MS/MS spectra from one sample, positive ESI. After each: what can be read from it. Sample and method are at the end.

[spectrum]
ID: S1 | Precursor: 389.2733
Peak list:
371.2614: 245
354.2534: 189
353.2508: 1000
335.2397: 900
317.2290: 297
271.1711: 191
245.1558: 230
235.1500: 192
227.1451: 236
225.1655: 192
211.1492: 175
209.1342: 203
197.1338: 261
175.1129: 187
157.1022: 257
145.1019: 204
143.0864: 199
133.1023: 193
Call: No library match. Formula: undetermined. Mass differences fit H2O to 371.2614, 2 H2O to 353.2508, 3 H2O to 335.2397. Low-mass fragments fit 145.1019 C11H13+, 143.0864 C11H11+. Observed at 6.6 min.

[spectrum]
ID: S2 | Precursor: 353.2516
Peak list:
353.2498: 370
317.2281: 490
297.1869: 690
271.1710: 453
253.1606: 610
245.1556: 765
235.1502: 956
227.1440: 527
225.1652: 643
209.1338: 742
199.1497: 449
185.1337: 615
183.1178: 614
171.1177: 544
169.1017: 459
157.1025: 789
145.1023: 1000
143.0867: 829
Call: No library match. Formula: undetermined. Mass differences fit C4H8 to 297.1869. Observed at 6.6 min.

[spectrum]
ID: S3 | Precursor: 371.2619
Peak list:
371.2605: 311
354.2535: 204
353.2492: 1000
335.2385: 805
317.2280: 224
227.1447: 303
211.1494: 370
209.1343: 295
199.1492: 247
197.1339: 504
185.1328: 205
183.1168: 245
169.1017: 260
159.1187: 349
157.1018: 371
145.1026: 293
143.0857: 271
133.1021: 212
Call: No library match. Formula: undetermined. Mass differences fit H2O to 353.2492, 2 H2O to 335.2385, 3 H2O to 317.2280. Low-mass fragments fit 169.1017 C13H13+, 157.1018 C12H13+, 143.0857 C11H11+, 133.1021 C10H13+. Observed at 6.6 min.

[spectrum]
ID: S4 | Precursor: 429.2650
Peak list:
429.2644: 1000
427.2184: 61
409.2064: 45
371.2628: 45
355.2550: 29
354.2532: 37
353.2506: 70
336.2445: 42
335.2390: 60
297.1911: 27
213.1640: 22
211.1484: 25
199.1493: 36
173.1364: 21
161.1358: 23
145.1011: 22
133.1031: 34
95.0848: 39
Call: Best ion formula, uncertain: C26H37O5+. This scan alone may not settle the call. Observed at 6.6 min.

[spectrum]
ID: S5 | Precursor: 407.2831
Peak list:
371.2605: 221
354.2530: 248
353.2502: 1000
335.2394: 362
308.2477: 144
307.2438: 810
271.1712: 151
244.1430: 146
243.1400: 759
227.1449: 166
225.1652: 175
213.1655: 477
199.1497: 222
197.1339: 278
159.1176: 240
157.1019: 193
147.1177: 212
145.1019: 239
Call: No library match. Formula: undetermined. Mass differences fit 2 H2O to 371.2605, 3 H2O to 353.2502. Low-mass fragments fit 159.1176 C12H15+, 157.1019 C12H13+, 147.1177 C11H15+, 145.1019 C11H13+. Observed at 6.6 min.

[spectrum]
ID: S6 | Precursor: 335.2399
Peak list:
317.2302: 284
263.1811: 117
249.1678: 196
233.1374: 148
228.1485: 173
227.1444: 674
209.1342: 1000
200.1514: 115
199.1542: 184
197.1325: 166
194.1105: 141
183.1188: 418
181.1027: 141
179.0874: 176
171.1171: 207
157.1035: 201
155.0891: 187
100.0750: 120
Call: Best ion formula, uncertain: C17H35O6+. Possibly formed in the source. Much of the strong signal is not assigned to this ion. Observed at 6.6 min.

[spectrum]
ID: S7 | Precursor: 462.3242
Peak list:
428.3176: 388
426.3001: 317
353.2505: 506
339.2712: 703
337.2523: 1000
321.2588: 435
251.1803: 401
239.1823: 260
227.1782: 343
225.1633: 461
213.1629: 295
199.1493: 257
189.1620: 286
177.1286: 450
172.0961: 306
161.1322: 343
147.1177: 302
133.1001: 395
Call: Best ion formula, uncertain: C27H44NO5+. Observed at 6.7 min.
Fragment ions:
  133.1001 = C10H13+
  147.1177 = C11H15+
  161.1322 = C12H17+
  172.0961 = C8H14NO3+
  213.1629 = C16H21+
  225.1633 = C17H21+
  227.1782 = C17H23+
  251.1803 = C19H23+
  321.2588 = C24H33+
  337.2523 = C24H33O+
  426.3001 = C27H40NO3+ (loss of 2 H2O)

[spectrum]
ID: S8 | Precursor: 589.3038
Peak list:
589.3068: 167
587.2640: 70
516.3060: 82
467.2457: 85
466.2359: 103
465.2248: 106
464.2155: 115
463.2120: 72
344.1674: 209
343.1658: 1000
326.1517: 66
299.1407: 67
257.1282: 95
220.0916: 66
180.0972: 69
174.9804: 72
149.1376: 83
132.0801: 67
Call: Tentatively C=CC1=C(C)C(CC2=NC(=Cc3[nH]c(CC4NC(=O)C(C)=C4CC)c(C)c3CCC(=O)O)C(CCC(=O)O)=C2C)NC1=O (C33H40N4O6, [M+H]+). Likely class: Tetrapyrroles and derivatives. Observed at 6.7 min.
Candidates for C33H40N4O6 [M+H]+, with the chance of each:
  C=CC1=C(C)C(CC2=NC(=Cc3[nH]c(CC4NC(=O)C(C)=C4CC)c(C)c3CCC(=O)O)C(CCC(=O)O)=C2C)NC1=O: 0.51
  something else: 0.49
Fragment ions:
  132.0801 = C9H10N+
  180.0972 = C5H14N3O4+
  220.0916 = C7H14N3O5+
  257.1282 = C15H17N2O2+
  343.1658 = C19H23N2O4+
  463.2120 = C28H31O6+
  464.2155 = C26H30N3O5+
  465.2248 = C28H33O6+
  467.2457 = C29H31N4O2+
  589.3068 = C33H41N4O6+ precursor

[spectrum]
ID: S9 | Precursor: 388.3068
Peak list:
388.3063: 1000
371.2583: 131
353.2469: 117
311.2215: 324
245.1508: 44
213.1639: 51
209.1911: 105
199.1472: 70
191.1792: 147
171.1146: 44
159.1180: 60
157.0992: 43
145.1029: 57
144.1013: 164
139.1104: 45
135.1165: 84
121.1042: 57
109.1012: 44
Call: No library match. Ranked ion formulas (unconfirmed): C21H42NO5+ 0.45. Low-mass fragments fit 135.1165 C10H15+, 109.1012 C8H13+. Observed at 6.8 min.

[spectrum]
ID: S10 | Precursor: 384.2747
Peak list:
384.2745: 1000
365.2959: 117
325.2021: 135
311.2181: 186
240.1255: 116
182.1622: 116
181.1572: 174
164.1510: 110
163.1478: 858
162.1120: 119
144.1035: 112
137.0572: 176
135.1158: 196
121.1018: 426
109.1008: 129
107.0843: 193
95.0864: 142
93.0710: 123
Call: Best ion formula, uncertain: C21H38NO5+. Observed at 6.8 min.
Fragment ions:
  95.0864 = C7H11+
  107.0843 = C8H11+
  109.1008 = C8H13+
  121.1018 = C9H13+
  135.1158 = C10H15+
  162.1120 = C7H16NO3+
  163.1478 = C12H19+
  181.1572 = C12H21O+
  325.2021 = C18H29O5+ (loss of C3H9N)
  384.2745 = C21H38NO5+ precursor

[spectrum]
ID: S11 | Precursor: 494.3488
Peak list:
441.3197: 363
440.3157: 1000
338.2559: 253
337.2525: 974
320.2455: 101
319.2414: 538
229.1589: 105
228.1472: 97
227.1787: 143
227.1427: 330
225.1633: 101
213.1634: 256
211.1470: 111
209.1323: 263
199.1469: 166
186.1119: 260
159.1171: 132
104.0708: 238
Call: Tentatively CCOC(=O)CNC(=O)CCC(C)C1CCC2C3C(O)CC4CC(O)CCC4(C)C3CC(O)C12C or a related isomer (C28H47NO6, [M+H]+). Likely class: Steroids and steroid derivatives. Observed at 6.8 min.
Candidates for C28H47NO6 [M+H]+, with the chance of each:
  CCOC(=O)CNC(=O)CCC(C)C1CCC2C3C(O)CC4CC(O)CCC4(C)C3CC(O)C12C: 0.26
  something else: 0.74
Fragment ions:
  104.0708 = C4H10NO2+
  159.1171 = C12H15+
  186.1119 = C9H16NO3+
  199.1469 = C15H19+
  209.1323 = C16H17+
  211.1470 = C16H19+
  213.1634 = C16H21+
  225.1633 = C17H21+
  227.1427 = C16H19O+
  227.1787 = C17H23+
  229.1589 = C16H21O+
  440.3157 = C28H42NO3+ (loss of 3 H2O)

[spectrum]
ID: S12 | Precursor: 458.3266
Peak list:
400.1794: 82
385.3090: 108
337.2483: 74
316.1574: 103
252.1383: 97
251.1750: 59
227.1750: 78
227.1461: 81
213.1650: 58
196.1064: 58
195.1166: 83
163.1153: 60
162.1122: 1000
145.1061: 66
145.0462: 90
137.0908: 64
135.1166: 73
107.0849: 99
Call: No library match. Formula: undetermined. Low-mass fragments fit 135.1166 C10H15+, 107.0849 C8H11+. Observed at 6.9 min.

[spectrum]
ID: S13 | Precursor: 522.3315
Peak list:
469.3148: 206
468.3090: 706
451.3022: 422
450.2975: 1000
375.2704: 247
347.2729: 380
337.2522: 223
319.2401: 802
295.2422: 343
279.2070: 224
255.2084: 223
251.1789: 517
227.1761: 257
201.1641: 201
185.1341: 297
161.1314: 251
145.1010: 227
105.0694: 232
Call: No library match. Formula: undetermined. Low-mass fragments fit 145.1010 C11H13+, 105.0694 C8H9+. Observed at 6.9 min.

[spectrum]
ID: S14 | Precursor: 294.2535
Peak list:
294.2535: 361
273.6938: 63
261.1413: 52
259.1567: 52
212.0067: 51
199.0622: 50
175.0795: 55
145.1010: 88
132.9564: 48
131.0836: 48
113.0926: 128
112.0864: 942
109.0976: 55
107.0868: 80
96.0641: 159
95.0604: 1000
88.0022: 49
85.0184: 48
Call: Tentatively histamine-C12:0, CCCCCCCCCCCC(=O)NCCc1ncc[nH]1 or a related isomer (C17H31N3O, [M+H]+). Likely class: Fatty Acyls. Observed at 7.0 min.
Candidates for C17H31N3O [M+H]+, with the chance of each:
  histamine-C12:0, CCCCCCCCCCCC(=O)NCCc1ncc[nH]1: 0.24
  something else: 0.76
Fragment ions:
  95.0604 = C5H7N2+
  112.0864 = C5H10N3+
  145.1010 = C11H13+
  294.2535 = C17H32N3O+ precursor

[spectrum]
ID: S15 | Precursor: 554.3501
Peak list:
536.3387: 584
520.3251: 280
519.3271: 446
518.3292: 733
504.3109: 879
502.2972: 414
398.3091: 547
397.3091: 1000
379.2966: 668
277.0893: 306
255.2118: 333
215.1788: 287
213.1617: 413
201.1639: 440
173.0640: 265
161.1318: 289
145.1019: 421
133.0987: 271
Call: Best ion formula, uncertain: C30H52NO6S+. Observed at 7.0 min.
Fragment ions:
  145.1019 = C11H13+
  161.1318 = C12H17+
  173.0640 = C8H13O2S+
  201.1639 = C15H21+
  215.1788 = C16H23+
  277.0893 = C15H17O3S+
  379.2966 = C27H39O+
  397.3091 = C27H41O2+
  398.3091 = C23H44NO2S+
  502.2972 = C29H44NO4S+ (loss of CH8O2)
  504.3109 = C29H46NO4S+ (loss of CH6O2)
  518.3292 = C30H48NO4S+ (loss of 2 H2O)
  536.3387 = C30H50NO5S+ (loss of H2O)

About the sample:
Organisms in the study include: Homo sapiens, Rattus norvegicus
Acquired on: maXis
Preparation in this study: Stool extracts, C18 reversed-phase UHPLC, Bruker maXis Impact QTOF, positive polarity LC-MS/MS.
Method: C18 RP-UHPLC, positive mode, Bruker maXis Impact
Material: stool
Data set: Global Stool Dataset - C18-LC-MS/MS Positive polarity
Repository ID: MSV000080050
